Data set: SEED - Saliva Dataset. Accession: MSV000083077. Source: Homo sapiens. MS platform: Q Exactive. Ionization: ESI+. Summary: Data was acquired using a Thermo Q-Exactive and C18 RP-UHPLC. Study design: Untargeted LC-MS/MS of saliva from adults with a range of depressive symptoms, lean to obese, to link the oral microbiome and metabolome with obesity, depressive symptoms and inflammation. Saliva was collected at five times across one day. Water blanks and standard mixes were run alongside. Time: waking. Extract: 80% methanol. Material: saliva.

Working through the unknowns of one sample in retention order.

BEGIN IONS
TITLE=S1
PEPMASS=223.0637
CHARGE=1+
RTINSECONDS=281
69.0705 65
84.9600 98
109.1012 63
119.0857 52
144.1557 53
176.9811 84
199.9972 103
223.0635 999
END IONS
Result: Likely inorganic or metal-containing ion. A better scan would help confirm this. Confidence 0.78.

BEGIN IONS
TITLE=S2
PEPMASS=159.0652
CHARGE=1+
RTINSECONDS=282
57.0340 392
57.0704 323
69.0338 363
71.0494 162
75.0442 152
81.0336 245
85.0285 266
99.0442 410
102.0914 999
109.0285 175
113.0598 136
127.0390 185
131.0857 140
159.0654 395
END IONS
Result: C7H11O4+; most likely C7H10O4 as [M+H]+. No structure assigned. Confidence 0.73.
Peak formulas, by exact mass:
159.0654: C7H11O4+ (precursor)
127.0390: C6H7O3+
113.0598: C6H9O2+
109.0285: C6H5O2+
99.0442: C5H7O2+
85.0285: C4H5O2+
81.0336: C5H5O+
75.0442: C3H7O2+
71.0494: C4H7O+
69.0338: C4H5O+
57.0704: C4H9+
57.0340: C3H5O+

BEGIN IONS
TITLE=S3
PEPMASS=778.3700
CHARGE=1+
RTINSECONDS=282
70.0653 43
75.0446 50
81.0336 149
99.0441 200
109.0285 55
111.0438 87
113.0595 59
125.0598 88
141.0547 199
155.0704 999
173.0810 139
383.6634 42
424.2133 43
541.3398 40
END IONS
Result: Ion formula probably C32H60NO20+. Confidence 0.66.
Peak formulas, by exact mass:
424.2133: C25H30NO5+
173.0810: C8H13O4+
155.0704: C8H11O3+
141.0547: C7H9O3+
125.0598: C7H9O2+
113.0595: C6H9O2+
111.0438: C6H7O2+
109.0285: C6H5O2+
99.0441: C5H7O2+
81.0336: C5H5O+
75.0446: C3H7O2+

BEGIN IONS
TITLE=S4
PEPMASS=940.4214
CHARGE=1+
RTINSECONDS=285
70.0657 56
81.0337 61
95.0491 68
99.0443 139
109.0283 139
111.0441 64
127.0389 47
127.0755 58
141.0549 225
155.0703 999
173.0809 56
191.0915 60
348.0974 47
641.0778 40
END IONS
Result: By mass alone: 155.0703 C8H11O3+, 141.0549 C7H9O3+, 127.0755 C7H11O2+, 111.0441 C6H7O2+, 109.0283 C6H5O2+, 99.0443 C5H7O2+, 95.0491 C6H7O+, 81.0337 C5H5O+, 70.0657 C4H8N+. No confident formula. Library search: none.

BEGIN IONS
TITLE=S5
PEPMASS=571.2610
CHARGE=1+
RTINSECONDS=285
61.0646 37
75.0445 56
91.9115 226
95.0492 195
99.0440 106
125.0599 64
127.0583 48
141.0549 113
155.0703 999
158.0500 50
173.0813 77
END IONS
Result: Ion formula probably C24H43O15+. Confidence 0.82.
Peak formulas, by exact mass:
173.0813: C8H13O4+
155.0703: C8H11O3+
141.0549: C7H9O3+
125.0599: C7H9O2+
99.0440: C5H7O2+
95.0492: C6H7O+
75.0445: C3H7O2+

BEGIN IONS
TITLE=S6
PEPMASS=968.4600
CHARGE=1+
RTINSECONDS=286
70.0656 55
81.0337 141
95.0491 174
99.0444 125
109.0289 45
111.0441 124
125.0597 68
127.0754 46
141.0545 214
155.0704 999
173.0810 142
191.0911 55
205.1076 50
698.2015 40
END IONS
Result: By mass alone: 173.0810 C8H13O4+, 155.0704 C8H11O3+, 141.0545 C7H9O3+, 125.0597 C7H9O2+, 111.0441 C6H7O2+, 99.0444 C5H7O2+, 95.0491 C6H7O+, 81.0337 C5H5O+, 70.0656 C4H8N+. No confident formula. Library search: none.

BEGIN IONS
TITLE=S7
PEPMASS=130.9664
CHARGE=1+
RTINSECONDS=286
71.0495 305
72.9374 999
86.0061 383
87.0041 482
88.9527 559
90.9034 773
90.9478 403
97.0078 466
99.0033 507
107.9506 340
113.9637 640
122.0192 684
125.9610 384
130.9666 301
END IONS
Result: Probably not a sample metabolite as such: iron adduct ion, FeC2H5NO2+. Confidence 0.97.

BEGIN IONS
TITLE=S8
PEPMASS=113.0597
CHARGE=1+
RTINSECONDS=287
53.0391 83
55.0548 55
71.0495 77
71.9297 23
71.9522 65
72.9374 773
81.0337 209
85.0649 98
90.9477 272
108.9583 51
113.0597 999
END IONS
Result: C6H9O2+; most likely C6H8O2 as [M+H]+. No structure assigned.

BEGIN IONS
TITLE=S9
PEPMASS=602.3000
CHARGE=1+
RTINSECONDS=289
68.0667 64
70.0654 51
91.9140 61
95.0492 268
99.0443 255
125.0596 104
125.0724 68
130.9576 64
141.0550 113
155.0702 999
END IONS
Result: C25H48NO15+; most likely C25H44O15 as [M+NH4]+. No structure assigned. A better scan would help confirm this. Confidence 0.77.
Peak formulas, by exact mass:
155.0702: C8H11O3+
141.0550: C7H9O3+
125.0596: C7H9O2+
99.0443: C5H7O2+
95.0492: C6H7O+

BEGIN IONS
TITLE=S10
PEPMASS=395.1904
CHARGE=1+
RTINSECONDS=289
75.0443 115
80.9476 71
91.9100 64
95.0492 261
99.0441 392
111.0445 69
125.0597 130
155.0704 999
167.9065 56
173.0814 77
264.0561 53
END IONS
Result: C17H31O10+; most likely C17H30O10 as [M+H]+. No structure assigned. Confidence 0.77.
Structure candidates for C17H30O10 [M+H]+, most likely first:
COCC1OC(OC2C3COC(O3)C(OC)C2OC)C(OC)C(OC)C1O (in silico), p=0.10
COCC1OC(OC2C3COC(O3)C(O)C2OC)C(OC)C(OC)C1OC (in silico), p=0.03
COCC1OC(OC2C=C(OC)C(O)OC2CO)C(OC)C(OC)C1OC, p=0.03
COCC1OC(OC2C3COC(O3)C(OC)C2OC)C(O)C(OC)C1OC (in silico), p=0.03
something else, p=0.81
Peak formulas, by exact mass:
173.0814: C8H13O4+
155.0704: C8H11O3+
125.0597: C7H9O2+
111.0445: C6H7O2+
99.0441: C5H7O2+
95.0492: C6H7O+
75.0443: C3H7O2+

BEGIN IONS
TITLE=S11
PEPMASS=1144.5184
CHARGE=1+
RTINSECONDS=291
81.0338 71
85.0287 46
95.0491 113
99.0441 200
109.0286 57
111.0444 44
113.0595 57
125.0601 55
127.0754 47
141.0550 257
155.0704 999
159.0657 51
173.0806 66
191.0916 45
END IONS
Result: Ion formula probably C54H82NO25+. This ion alone may not settle the call. Confidence 0.73.
Peak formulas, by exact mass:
191.0916: C8H15O5+
173.0806: C8H13O4+
159.0657: C7H11O4+
155.0704: C8H11O3+
141.0550: C7H9O3+
127.0754: C7H11O2+
125.0601: C7H9O2+
113.0595: C6H9O2+
111.0444: C6H7O2+
109.0286: C6H5O2+
99.0441: C5H7O2+
95.0491: C6H7O+
85.0287: C4H5O2+
81.0338: C5H5O+

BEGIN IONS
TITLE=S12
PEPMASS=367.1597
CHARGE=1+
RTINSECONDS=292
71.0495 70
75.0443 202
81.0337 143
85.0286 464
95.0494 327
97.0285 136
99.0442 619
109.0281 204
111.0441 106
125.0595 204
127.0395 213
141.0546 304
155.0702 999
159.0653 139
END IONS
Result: Ion formula probably C15H27O10+. Confidence 0.88.
Peak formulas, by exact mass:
159.0653: C7H11O4+
155.0702: C8H11O3+
141.0546: C7H9O3+
127.0395: C6H7O3+
125.0595: C7H9O2+
111.0441: C6H7O2+
109.0281: C6H5O2+
99.0442: C5H7O2+
97.0285: C5H5O2+
95.0494: C6H7O+
85.0286: C4H5O2+
81.0337: C5H5O+
75.0443: C3H7O2+
71.0495: C4H7O+

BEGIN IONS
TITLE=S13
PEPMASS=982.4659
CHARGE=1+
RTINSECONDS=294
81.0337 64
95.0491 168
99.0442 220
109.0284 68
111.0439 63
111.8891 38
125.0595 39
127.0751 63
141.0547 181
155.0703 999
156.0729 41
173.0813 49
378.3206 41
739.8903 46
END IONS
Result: By mass alone: 155.0703 C8H11O3+, 141.0547 C7H9O3+, 111.0439 C6H7O2+, 109.0284 C6H5O2+, 99.0442 C5H7O2+, 95.0491 C6H7O+, 81.0337 C5H5O+. No confident formula. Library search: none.

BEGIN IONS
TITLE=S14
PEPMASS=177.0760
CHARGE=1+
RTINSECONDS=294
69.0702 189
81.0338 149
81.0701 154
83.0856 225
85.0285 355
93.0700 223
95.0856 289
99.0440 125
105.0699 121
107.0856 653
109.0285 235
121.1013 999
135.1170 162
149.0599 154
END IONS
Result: Composition C7H13O5+; not identified further.

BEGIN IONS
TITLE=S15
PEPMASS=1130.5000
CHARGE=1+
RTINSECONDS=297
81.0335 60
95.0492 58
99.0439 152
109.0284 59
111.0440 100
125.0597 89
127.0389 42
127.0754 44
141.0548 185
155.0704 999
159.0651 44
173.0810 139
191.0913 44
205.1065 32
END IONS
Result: By mass alone: 155.0704 C8H11O3+, 141.0548 C7H9O3+, 125.0597 C7H9O2+, 111.0440 C6H7O2+, 109.0284 C6H5O2+, 99.0439 C5H7O2+, 95.0492 C6H7O+, 81.0335 C5H5O+. No confident formula. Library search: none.

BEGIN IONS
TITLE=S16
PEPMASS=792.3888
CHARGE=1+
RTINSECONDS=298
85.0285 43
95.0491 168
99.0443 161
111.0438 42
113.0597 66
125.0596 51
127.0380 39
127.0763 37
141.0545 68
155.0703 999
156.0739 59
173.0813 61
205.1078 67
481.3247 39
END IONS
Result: By mass alone: 155.0703 C8H11O3+, 141.0545 C7H9O3+, 125.0596 C7H9O2+, 113.0597 C6H9O2+, 99.0443 C5H7O2+, 95.0491 C6H7O+. No confident formula. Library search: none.

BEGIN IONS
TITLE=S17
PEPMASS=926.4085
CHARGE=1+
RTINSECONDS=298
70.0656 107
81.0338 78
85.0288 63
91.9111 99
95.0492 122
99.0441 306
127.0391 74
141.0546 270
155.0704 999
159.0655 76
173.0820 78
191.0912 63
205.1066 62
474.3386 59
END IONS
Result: By mass alone: 159.0655 C7H11O4+, 155.0704 C8H11O3+, 141.0546 C7H9O3+, 127.0391 C6H7O3+, 99.0441 C5H7O2+, 95.0492 C6H7O+, 85.0288 C4H5O2+, 81.0338 C5H5O+, 70.0656 C4H8N+. No confident formula. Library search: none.

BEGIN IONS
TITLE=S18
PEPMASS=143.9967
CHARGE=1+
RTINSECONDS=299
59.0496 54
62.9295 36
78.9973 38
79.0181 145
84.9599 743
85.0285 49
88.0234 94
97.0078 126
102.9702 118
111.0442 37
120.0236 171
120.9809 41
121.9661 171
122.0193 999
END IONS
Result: By mass alone: 79.0181 C5H3O+. No confident formula. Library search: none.

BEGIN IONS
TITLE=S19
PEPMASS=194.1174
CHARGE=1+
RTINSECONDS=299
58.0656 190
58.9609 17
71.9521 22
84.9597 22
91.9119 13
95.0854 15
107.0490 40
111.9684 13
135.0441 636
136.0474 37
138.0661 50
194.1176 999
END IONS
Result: Tentatively (4-carboxyphenyl)methyl-trimethylazanium, C[N+](C)(C)Cc1ccc(C(=O)O)cc1 (C11H16NO2, [M]+). Confidence 0.56.
Structure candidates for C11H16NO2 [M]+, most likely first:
(4-carboxyphenyl)methyl-trimethylazanium, C[N+](C)(C)Cc1ccc(C(=O)O)cc1, p=0.56
(3-carboxyphenyl)methyl-trimethylazanium, C[N+](C)(C)Cc1cccc(C(=O)O)c1, p=0.06
something else, p=0.38
Peak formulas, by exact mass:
194.1176: C11H16NO2+ (precursor)
135.0441: C8H7O2+
107.0490: C7H7O+
58.0656: C3H8N+

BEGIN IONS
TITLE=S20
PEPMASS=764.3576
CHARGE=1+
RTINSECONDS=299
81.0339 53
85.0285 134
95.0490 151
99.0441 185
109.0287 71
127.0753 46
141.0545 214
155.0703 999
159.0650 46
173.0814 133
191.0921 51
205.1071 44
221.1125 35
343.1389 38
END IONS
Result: C31H58NO20+; most likely C31H54O20 as [M+NH4]+. No structure assigned. Confidence 0.84.
Peak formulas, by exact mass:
205.1071: C9H17O5+
191.0921: C8H15O5+
173.0814: C8H13O4+
159.0650: C7H11O4+
155.0703: C8H11O3+
141.0545: C7H9O3+
127.0753: C7H11O2+
109.0287: C6H5O2+
99.0441: C5H7O2+
95.0490: C6H7O+
85.0285: C4H5O2+
81.0339: C5H5O+

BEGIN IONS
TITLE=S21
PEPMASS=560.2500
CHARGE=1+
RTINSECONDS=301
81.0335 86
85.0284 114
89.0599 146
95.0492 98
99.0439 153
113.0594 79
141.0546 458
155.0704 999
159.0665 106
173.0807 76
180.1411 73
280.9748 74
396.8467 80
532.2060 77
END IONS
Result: By mass alone: 159.0665 C8H7N4+, 155.0704 C8H11O3+, 141.0546 C7H9O3+, 99.0439 C5H7O2+, 95.0492 C6H7O+, 89.0599 C4H9O2+, 85.0284 C4H5O2+, 81.0335 C5H5O+. Candidate ion formulas, none certain: C30H34N5O6+ (80% of fragment height). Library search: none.

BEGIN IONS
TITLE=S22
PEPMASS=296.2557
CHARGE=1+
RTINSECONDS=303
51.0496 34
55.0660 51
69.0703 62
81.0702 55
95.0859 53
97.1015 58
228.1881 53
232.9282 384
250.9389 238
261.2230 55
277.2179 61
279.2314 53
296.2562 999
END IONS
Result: Likely inorganic or metal-containing ion. A better scan would help confirm this. Confidence 0.78.

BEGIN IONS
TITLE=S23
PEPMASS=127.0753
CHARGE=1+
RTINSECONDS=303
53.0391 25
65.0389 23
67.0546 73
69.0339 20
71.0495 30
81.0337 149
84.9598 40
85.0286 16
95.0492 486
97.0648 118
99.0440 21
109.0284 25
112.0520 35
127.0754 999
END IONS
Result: C7H11O2+; most likely C7H10O2 as [M+H]+. No structure assigned. Confidence 0.75.
Peak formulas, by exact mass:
127.0754: C7H11O2+ (precursor)
99.0440: C5H7O2+
97.0648: C6H9O+
95.0492: C6H7O+
81.0337: C5H5O+
71.0495: C4H7O+
69.0339: C4H5O+
67.0546: C5H7+
65.0389: C5H5+
53.0391: C4H5+

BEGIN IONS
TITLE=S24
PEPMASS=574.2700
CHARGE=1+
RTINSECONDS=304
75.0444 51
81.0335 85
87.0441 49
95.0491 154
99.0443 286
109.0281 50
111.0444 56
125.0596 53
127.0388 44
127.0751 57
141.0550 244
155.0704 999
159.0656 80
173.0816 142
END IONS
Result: C23H44NO15+; most likely C23H40O15 as [M+NH4]+. No structure assigned. Confidence 0.81.
Peak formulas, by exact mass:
173.0816: C8H13O4+
159.0656: C7H11O4+
155.0704: C8H11O3+
141.0550: C7H9O3+
127.0751: C7H11O2+
127.0388: C6H7O3+
125.0596: C7H9O2+
111.0444: C6H7O2+
109.0281: C6H5O2+
99.0443: C5H7O2+
95.0491: C6H7O+
87.0441: C4H7O2+
81.0335: C5H5O+
75.0444: C3H7O2+

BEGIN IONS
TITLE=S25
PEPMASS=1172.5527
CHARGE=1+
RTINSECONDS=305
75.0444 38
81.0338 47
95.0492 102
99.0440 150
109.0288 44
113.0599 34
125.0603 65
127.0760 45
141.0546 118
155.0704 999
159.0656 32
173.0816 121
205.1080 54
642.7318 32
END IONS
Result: By mass alone: 155.0704 C8H11O3+, 141.0546 C7H9O3+, 125.0603 C7H9O2+, 99.0440 C5H7O2+, 95.0492 C6H7O+. No confident formula. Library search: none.

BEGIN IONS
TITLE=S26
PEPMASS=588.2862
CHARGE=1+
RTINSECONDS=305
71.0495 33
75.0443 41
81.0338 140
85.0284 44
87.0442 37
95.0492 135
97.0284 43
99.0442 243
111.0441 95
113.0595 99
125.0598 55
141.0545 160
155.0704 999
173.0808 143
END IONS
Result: Ion formula probably C24H46NO15+. Confidence 0.67.
Peak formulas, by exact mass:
173.0808: C8H13O4+
155.0704: C8H11O3+
141.0545: C7H9O3+
125.0598: C7H9O2+
113.0595: C6H9O2+
111.0441: C6H7O2+
99.0442: C5H7O2+
97.0284: C5H5O2+
95.0492: C6H7O+
85.0284: C4H5O2+
81.0338: C5H5O+
75.0443: C3H7O2+

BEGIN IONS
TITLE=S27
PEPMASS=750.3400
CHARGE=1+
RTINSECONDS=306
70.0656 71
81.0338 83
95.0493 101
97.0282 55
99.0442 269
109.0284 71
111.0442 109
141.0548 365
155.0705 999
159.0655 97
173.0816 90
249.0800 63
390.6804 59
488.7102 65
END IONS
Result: By mass alone: 159.0655 C7H11O4+, 155.0705 C8H11O3+, 141.0548 C7H9O3+, 111.0442 C6H7O2+, 109.0284 C6H5O2+, 99.0442 C5H7O2+, 97.0282 C5H5O2+, 95.0493 C6H7O+, 81.0338 C5H5O+, 70.0656 C4H8N+. No confident formula. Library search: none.

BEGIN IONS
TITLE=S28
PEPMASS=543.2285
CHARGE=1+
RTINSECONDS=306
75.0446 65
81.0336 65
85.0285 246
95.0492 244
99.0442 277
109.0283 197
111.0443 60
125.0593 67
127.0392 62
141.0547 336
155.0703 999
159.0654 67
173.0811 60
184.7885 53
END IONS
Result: Ion formula probably C22H39O15+. This ion alone may not settle the call. Confidence 0.73.
Peak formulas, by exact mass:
173.0811: C8H13O4+
159.0654: C7H11O4+
155.0703: C8H11O3+
141.0547: C7H9O3+
127.0392: C6H7O3+
125.0593: C7H9O2+
111.0443: C6H7O2+
109.0283: C6H5O2+
99.0442: C5H7O2+
95.0492: C6H7O+
85.0285: C4H5O2+
81.0336: C5H5O+
75.0446: C3H7O2+

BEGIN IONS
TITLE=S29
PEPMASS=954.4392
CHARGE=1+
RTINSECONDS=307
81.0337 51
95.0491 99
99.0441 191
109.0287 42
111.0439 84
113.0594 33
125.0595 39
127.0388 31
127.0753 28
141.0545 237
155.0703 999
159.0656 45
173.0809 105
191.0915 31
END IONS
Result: By mass alone: 155.0703 C8H11O3+, 141.0545 C7H9O3+, 111.0439 C6H7O2+, 99.0441 C5H7O2+, 95.0491 C6H7O+, 81.0337 C5H5O+. No confident formula. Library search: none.
